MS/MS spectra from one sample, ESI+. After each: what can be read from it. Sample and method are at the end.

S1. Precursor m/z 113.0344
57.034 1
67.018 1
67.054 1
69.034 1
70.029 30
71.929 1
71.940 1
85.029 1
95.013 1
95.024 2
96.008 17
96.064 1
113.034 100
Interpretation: [M+H]+ of C4H4N2O2, probably Uracil, O=c1cc[nH]c(=O)[nH]1. Observed at 4.5 min.
Peak assignments: 113.034 = C4H5N2O2+ precursor; 96.008 = C4H2NO2+; 95.024 = C4H3N2O+; 70.029 = C3H4NO+
Structure candidates for C4H4N2O2 [M+H]+, most likely first: Uracil, O=c1cc[nH]c(=O)[nH]1, p=0.75; something else, p=0.25

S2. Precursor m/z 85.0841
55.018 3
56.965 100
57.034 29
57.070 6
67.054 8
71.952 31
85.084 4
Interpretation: Composition C5H10N+; not identified further. The selected precursor is its M+1 isotope peak. Observed at 4.5 min.

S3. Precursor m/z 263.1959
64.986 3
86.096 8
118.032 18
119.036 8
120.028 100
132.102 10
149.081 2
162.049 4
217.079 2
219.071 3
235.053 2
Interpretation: By mass alone: 132.102 C6H14NO2+, 86.096 C5H12N+. Formula: undetermined. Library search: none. Observed at 4.5 min.

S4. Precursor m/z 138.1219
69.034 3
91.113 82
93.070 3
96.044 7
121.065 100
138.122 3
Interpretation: Formula: undetermined. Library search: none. Observed at 4.6 min.

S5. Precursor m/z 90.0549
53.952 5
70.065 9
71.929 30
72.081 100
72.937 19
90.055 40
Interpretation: Tentative composition C3H8NO2+. Possibly formed in the source. Much of the strong signal is not assigned to this ion. Observed at 4.6 min.

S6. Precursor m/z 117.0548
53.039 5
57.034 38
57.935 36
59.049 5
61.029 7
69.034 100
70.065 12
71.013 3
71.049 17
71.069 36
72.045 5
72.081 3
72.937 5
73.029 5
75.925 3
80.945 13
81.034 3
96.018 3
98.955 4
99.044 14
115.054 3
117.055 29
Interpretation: Neutral losses: H2O to 99.044, CH2O2 to 71.049, C2H4O2 to 57.034. By mass alone: 99.044 C5H7O2+, 71.049 C4H7O+, 69.034 C4H5O+, 61.029 C2H5O2+, 57.034 C3H5O+. Formula: undetermined. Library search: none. Observed at 4.6 min.

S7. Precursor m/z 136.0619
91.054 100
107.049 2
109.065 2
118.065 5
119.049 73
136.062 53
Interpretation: Composition C5H6N5+; not identified further. Much of the strong signal is not assigned to this ion. Observed at 4.6 min.

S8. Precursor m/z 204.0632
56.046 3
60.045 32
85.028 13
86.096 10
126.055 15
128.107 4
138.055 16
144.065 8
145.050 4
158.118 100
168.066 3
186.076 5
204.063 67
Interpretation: Tentative composition C9H11NNaO3+. This scan alone may not settle the call. Observed at 4.6 min.

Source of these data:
Sample origin: Homo sapiens
Material: vaginal fluid
Method: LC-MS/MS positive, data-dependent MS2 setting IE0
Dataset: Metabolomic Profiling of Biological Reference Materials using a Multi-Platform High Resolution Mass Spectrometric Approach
